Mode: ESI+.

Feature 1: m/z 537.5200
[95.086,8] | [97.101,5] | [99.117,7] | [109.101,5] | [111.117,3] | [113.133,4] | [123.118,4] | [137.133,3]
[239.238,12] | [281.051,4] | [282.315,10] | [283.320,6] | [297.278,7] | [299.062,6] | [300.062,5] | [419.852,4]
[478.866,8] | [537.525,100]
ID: Low-mass fragments fit 137.133 C10H17+, 123.118 C9H15+, 113.133 C8H17+, 111.117 C8H15+, 109.101 C8H13+, 99.117 C7H15+, 97.101 C7H13+, 95.086 C7H11+. It comes off at 72.6 min.

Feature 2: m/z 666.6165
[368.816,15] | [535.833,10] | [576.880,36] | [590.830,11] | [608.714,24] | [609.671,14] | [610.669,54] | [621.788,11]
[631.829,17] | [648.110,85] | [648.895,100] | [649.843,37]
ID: Best ion formula, uncertain: C45H80NO2+. Another ion of the same compound would help confirm this. It comes off at 72.6 min.

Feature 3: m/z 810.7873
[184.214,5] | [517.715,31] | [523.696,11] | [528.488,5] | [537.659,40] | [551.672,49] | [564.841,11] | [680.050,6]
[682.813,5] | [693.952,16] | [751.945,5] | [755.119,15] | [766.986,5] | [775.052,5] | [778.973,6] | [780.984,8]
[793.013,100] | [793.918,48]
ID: Best ion formula, uncertain: C51H104NO5+. This scan alone may not settle the call. It comes off at 72.7 min.

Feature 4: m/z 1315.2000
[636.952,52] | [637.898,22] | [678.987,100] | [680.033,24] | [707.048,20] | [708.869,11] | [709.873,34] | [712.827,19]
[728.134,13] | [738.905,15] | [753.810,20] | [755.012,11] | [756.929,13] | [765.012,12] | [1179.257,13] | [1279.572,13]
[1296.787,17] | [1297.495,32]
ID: Best ion formula, uncertain: C90H156NO4+. Another ion of the same compound would help confirm this. Much of the strong signal is not assigned to this ion. It comes off at 72.7 min.

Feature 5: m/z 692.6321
[184.074,3] | [338.378,15] <C23H48N+> | [352.393,30] <C24H50N+> | [356.388,100] <C23H50NO+> | [369.351,8] <C27H45+> | [660.700,4] | [674.754,11]
ID: Composition C47H82NO2+; not identified further. Likely class: Steroids and steroid derivatives. This scan alone may not settle the call. Confidence 0.91. It comes off at 72.7 min.

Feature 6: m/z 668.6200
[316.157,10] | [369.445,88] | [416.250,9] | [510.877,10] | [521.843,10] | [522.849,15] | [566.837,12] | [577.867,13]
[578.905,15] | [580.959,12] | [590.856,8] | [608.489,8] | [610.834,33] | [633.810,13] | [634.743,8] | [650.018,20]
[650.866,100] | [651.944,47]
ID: Best ion formula, uncertain: C41H82NO5+. This scan alone may not settle the call. It comes off at 72.7 min.

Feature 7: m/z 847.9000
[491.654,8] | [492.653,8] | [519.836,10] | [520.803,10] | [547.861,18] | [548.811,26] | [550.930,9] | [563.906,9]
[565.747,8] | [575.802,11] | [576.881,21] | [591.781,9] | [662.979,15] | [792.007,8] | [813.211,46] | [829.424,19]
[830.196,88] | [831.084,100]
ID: Best ion formula, uncertain: C57H116NO2+. What was isolated is the M+1 isotope of that ion. It comes off at 72.7 min.

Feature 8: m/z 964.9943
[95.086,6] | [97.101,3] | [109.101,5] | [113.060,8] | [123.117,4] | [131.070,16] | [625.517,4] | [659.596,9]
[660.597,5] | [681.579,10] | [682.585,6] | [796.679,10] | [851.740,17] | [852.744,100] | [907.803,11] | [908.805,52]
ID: Low-mass fragments fit 109.101 C8H13+, 95.086 C7H11+. It comes off at 72.8 min.

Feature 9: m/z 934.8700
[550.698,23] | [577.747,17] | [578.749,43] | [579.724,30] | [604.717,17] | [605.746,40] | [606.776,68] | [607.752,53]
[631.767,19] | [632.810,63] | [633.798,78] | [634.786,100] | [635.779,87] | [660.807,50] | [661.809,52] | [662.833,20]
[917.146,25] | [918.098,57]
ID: Best ion formula, uncertain: C59H114NO6+. What was isolated is the M+2 isotope of that ion. It comes off at 72.8 min.

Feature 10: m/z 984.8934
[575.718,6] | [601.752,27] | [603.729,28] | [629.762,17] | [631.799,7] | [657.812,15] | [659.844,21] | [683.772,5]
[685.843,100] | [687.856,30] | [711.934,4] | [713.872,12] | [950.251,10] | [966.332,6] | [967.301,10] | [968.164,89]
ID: Best ion formula, uncertain: C63H118NO6+. It comes off at 72.8 min.

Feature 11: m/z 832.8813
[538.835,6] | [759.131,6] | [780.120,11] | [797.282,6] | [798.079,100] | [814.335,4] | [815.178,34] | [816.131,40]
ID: Best ion formula, uncertain: C56H114NO2+. This scan alone may not settle the call. Much of the strong signal is not assigned to this ion. It comes off at 72.9 min.

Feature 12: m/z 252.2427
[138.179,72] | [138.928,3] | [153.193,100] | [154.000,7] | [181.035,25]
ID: Composition C15H30N3+; not identified further. This scan alone may not settle the call. Much of the strong signal is not assigned to this ion. It comes off at 72.9 min.

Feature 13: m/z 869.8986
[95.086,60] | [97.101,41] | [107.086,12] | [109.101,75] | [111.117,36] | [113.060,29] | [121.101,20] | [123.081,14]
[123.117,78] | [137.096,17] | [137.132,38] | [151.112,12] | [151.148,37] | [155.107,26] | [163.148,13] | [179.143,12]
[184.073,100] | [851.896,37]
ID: Low-mass fragments fit 163.148 C12H19+, 151.148 C11H19+, 137.132 C10H17+, 123.117 C9H15+, 121.101 C9H13+, 111.117 C8H15+, 109.101 C8H13+, 107.086 C8H11+, 97.101 C7H13+, 95.086 C7H11+. It comes off at 72.9 min.

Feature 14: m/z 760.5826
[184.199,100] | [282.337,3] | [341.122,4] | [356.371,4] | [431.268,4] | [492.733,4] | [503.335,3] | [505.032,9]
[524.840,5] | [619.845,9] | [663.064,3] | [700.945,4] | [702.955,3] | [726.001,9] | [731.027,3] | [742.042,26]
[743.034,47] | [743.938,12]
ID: Best ion formula, uncertain: C42H83NO8P+. It comes off at 73.0 min.

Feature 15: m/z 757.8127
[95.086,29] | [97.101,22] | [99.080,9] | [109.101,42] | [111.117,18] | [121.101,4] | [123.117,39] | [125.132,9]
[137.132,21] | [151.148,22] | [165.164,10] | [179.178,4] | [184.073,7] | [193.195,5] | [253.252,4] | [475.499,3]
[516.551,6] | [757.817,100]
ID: Formula candidates: C53H105O+, score 0.52. If right, neutral C53H104O, [M+H]+. If C53H105O+: assigned ions: 253.252 C17H33O+, 193.195 C14H25+, 179.178 C13H23+, 165.164 C12H21+, 151.148 C11H19+, 137.132 C10H17+, 125.132 C9H17+, 123.117 C9H15+, 121.101 C9H13+, 111.117 C8H15+, 109.101 C8H13+, 99.080 C6H11O+, 97.101 C7H13+, 95.086 C7H11+. It comes off at 73.0 min.

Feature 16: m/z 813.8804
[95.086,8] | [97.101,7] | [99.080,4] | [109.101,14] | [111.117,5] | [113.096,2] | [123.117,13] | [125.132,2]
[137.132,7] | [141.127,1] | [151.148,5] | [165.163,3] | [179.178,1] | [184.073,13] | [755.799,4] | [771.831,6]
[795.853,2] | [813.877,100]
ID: Low-mass fragments fit 165.163 C12H21+, 151.148 C11H19+, 137.132 C10H17+, 125.132 C9H17+, 123.117 C9H15+, 111.117 C8H15+, 109.101 C8H13+, 97.101 C7H13+, 95.086 C7H11+. It comes off at 73.1 min.

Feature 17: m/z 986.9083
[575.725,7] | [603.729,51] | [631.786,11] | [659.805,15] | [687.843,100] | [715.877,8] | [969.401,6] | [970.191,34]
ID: Best ion formula, uncertain: C63H120NO6+. This scan alone may not settle the call. It comes off at 73.3 min.

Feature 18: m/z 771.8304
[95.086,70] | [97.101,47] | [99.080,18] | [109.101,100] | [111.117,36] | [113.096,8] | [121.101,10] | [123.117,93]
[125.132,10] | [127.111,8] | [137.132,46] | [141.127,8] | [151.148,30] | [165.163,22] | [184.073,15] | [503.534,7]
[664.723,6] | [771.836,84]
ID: Low-mass fragments fit 165.163 C12H21+, 151.148 C11H19+, 137.132 C10H17+, 125.132 C9H17+, 123.117 C9H15+, 121.101 C9H13+, 111.117 C8H15+, 109.101 C8H13+, 97.101 C7H13+, 95.086 C7H11+. It comes off at 73.3 min.

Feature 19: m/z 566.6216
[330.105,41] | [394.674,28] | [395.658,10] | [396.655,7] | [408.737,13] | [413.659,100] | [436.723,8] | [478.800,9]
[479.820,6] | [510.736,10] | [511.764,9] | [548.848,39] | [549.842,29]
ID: Composition C38H80NO+; not identified further. This scan alone may not settle the call. It comes off at 73.4 min.

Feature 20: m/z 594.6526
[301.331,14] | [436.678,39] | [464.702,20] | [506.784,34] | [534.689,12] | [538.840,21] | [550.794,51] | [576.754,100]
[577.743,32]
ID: Composition C40H84NO+; not identified further. This scan alone may not settle the call. It comes off at 73.5 min.

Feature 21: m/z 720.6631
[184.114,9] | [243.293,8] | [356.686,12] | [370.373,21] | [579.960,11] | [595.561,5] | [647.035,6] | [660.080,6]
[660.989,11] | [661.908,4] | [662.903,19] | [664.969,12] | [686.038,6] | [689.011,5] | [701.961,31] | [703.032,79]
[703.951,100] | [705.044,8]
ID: Best ion formula, uncertain: C49H86NO2+. This scan alone may not settle the call. It comes off at 73.6 min.

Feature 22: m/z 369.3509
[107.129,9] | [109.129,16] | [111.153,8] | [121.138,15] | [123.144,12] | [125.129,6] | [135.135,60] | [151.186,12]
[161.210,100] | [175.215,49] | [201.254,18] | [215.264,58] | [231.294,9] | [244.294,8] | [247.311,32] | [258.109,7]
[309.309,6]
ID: Composition C27H45+; not identified further. This scan alone may not settle the call. Much of the strong signal is not assigned to this ion. It comes off at 73.8 min.

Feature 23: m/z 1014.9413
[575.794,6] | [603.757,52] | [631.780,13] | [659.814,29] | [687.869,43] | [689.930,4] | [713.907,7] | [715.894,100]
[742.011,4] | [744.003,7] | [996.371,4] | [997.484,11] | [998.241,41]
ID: Composition C65H124NO6+; not identified further. This scan alone may not settle the call. It comes off at 73.9 min.

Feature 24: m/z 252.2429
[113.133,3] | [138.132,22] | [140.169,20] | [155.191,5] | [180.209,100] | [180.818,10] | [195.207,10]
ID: Composition C15H30N3+; not identified further. This scan alone may not settle the call. Much of the strong signal is not assigned to this ion. It comes off at 73.9 min.

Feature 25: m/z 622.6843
[267.268,6] <C18H35O+> | [282.316,7] <C19H40N+> | [284.331,3] | [296.331,4] <C20H42N+> | [298.311,11] <C19H40NO+> | [300.326,100] <C19H42NO+> | [310.346,4] | [323.331,6] <C22H43O+>
[338.378,3] | [354.373,10] <C23H48NO+> | [356.388,4] | [604.685,4]
ID: Best ion formula, uncertain: C42H88NO+. Confidence 0.67. It comes off at 74.0 min.

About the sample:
Species: Homo sapiens
MS platform: LTQ Orbitrap Velos
Treatment: icMERS-CoV infection
Time: 24 h
Method: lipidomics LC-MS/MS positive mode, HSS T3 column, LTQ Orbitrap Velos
Material: primary human airway epithelial cells
Study: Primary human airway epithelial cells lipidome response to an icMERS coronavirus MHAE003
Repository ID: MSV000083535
